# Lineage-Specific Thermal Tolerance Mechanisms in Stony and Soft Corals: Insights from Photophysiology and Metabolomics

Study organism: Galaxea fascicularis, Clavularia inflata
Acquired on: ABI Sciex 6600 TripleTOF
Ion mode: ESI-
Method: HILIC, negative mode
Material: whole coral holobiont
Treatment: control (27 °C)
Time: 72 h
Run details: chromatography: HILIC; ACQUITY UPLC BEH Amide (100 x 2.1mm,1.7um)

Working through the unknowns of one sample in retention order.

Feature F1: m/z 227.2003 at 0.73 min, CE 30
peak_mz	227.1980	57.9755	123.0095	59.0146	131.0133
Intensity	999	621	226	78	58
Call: Ion formula probably C14H27O2-.

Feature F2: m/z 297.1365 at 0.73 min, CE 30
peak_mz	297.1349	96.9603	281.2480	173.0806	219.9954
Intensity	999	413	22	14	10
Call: Ion formula probably C12H25O6S-. Confidence 0.52.
Fragment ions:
96.9603 HO4S-
297.1349 C12H25O6S- precursor

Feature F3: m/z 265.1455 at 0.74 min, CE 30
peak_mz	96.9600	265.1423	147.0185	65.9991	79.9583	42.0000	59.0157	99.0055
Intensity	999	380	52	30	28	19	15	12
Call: Likely Dodecyl sulfate, CCCCCCCCCCCCOS(=O)(=O)O or a close isomer (C12H26O4S, [M-H]-). Likely class: Organic sulfuric acids and derivatives. A better scan would help confirm this. Confidence 0.74.
Structure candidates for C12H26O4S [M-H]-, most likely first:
Dodecyl sulfate, CCCCCCCCCCCCOS(=O)(=O)O: 0.74
not listed: 0.26
Fragment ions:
96.9600 HO4S-

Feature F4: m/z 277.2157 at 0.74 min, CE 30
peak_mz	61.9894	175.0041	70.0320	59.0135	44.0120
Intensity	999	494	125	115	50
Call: Composition C16H30NaO2-; not identified further. This ion alone may not settle the call.

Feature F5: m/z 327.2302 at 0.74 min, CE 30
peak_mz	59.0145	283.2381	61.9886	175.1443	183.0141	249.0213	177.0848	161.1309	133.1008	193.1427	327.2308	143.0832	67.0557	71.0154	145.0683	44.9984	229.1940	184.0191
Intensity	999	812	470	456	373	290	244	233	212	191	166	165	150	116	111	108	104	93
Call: Composition C22H31O2-; not identified further.

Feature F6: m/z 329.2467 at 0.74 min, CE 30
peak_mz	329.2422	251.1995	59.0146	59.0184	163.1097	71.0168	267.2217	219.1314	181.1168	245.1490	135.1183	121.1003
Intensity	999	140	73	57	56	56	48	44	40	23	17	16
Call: Losses from the precursor: C6H6 to 251.1995. By mass alone: 135.1183 C10H15-, 59.0146 C2H3O2-. No formula scored well. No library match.

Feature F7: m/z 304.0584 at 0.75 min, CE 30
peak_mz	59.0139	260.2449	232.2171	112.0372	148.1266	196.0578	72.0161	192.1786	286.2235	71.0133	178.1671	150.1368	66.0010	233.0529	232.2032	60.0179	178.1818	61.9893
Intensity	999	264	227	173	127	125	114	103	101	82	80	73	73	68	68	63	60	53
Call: By mass alone: 71.0133 C3H3O2-, 59.0139 C2H3O2-. No formula scored well. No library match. The spectrum may be mixed.

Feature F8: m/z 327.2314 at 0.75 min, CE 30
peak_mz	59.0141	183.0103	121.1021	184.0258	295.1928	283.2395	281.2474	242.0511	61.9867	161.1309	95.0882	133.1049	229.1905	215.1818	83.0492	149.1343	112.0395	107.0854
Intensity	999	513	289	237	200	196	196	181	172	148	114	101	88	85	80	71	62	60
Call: Composition C22H31O2-; not identified further.

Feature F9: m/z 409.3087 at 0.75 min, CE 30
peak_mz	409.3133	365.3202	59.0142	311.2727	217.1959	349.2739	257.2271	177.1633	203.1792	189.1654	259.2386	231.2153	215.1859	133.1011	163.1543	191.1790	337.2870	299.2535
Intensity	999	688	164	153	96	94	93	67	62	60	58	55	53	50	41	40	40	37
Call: A weak lead: FA 28:7, C28H42O2, [M-H]-. Confidence 0.50.
Fragment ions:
59.0142 C2H3O2-
133.1011 C10H13-
177.1633 C13H21-
189.1654 C14H21-
191.1790 C14H23-
203.1792 C15H23-
217.1959 C16H25-
257.2271 C19H29-
311.2727 C23H35- (loss of C5H6O2)
337.2870 C25H37- (loss of C3H4O2)
365.3202 C27H41- (loss of CO2)
409.3133 C28H41O2- precursor

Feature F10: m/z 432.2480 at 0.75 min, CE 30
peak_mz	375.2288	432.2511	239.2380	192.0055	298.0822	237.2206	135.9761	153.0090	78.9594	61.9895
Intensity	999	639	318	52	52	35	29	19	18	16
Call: Likely formula C21H40NO6P ([M-H]-, ion C21H39NO6P-). Confidence 0.72.
Structure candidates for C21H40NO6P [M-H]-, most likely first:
CCCCCCCCCCCCCCC=COCC(O)COP(=O)(O)OCC#N (in silico): 0.14
not listed: 0.86
Fragment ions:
192.0055 C5H7NO5P-
239.2380 C16H31O-
375.2288 C19H36O5P- (loss of C2H3NO)
432.2511 C21H39NO6P- precursor

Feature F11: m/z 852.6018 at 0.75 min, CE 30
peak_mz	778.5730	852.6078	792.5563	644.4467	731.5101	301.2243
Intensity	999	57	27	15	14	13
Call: Probably PC O-38:6, C46H82NO7P, as [M+CH3COO]-. The selected precursor is its M+2 isotope peak. Confidence 0.79.

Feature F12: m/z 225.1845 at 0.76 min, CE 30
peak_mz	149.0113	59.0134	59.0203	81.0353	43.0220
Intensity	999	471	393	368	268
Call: Ion formula probably C14H25O2-. Much of the strong signal is not assigned to this ion.

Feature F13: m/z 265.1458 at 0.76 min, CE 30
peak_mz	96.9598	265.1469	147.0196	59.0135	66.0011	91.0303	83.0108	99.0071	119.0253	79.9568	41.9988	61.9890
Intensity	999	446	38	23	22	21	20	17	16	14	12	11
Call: Likely Dodecyl sulfate, CCCCCCCCCCCCOS(=O)(=O)O or a close isomer (C12H26O4S, [M-H]-). Likely class: Organic sulfuric acids and derivatives. Confidence 0.72.
Structure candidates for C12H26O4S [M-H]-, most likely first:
Dodecyl sulfate, CCCCCCCCCCCCOS(=O)(=O)O: 0.40
not listed: 0.60
Fragment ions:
96.9598 HO4S-
265.1469 C12H25O4S- precursor

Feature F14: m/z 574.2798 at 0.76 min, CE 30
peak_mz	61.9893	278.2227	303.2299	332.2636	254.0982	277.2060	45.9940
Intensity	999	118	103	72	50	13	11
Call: Ranked ion formulas (unconfirmed): C31H44NO7S- (100% of fragment height). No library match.

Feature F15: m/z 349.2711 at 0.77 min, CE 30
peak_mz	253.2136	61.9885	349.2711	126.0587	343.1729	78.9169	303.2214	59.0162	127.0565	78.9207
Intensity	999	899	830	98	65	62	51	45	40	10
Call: Ion formula probably C22H37O3-. A better scan would help confirm this. Much of the strong signal is not assigned to this ion. The spectrum may be mixed.

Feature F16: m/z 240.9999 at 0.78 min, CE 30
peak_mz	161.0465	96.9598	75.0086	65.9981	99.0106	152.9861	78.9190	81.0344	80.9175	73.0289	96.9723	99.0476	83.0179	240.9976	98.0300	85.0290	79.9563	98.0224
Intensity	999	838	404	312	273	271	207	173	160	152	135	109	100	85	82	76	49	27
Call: By mass alone: 75.0086 C2H3O3-, 73.0289 C3H5O2-. Ranked ion formulas (unconfirmed): C6H9O8S- (57% of fragment height). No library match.

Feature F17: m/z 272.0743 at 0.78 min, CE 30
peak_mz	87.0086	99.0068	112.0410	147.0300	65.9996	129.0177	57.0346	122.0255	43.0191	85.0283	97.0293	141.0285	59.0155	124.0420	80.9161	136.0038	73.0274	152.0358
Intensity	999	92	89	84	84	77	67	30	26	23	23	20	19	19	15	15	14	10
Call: Likely formula C11H15NO7 ([M-H]-, ion C11H14NO7-). Confidence 0.71.
Fragment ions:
57.0346 C3H5O-
65.9996 C3NO-
87.0086 C3H3O3-
99.0068 C4H3O3-
112.0410 C5H6NO2-
129.0177 C5H5O4-
147.0300 C5H7O5-

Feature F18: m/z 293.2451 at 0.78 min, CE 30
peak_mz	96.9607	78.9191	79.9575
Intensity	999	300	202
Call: Ion formula probably C19H33O2-. A better scan would help confirm this.

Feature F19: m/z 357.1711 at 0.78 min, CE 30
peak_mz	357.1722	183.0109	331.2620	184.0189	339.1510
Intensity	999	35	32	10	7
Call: Ion formula probably C21H25O5-. A better scan would help confirm this.

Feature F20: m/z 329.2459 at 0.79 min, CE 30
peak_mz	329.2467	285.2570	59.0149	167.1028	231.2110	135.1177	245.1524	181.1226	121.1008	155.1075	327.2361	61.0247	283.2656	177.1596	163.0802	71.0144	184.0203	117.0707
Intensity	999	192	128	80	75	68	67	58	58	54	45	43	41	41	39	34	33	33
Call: Likely formula C22H34O2 ([M-H]-, ion C22H33O2-). Likely class: Fatty Acyls. Confidence 0.95.
Fragment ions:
59.0149 C2H3O2-
71.0144 C3H3O2-
117.0707 C9H9-
121.1008 C9H13-
135.1177 C10H15-
155.1075 C9H15O2-
181.1226 C11H17O2-
231.2110 C17H27- (loss of C5H6O2)
245.1524 C16H21O2- (loss of C6H12)
285.2570 C21H33- (loss of CO2)
329.2467 C22H33O2- precursor

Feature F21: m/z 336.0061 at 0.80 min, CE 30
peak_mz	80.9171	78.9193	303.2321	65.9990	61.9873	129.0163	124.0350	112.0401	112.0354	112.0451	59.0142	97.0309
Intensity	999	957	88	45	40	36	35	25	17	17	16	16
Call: Reads as inorganic or metal-containing ion. Confidence 0.80. The spectrum may be mixed.

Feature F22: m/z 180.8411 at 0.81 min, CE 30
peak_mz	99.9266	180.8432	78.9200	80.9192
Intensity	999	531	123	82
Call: Reads as inorganic or metal-containing ion. Confidence 0.80.

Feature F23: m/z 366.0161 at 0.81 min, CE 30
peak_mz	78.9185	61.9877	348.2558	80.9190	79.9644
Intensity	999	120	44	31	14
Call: Ranked ion formulas (unconfirmed): C12H17BrNO7- (73% of fragment height). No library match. The spectrum may be mixed.

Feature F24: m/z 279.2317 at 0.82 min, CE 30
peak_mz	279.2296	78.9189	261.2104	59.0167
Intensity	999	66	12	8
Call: Ion formula probably C18H31O2-. A better scan would help confirm this.

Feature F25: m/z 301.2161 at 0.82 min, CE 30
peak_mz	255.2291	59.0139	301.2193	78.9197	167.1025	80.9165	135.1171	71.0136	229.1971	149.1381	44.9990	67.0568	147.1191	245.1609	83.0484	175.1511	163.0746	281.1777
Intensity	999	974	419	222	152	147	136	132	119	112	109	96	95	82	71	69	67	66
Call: Ion formula probably C20H29O2-.
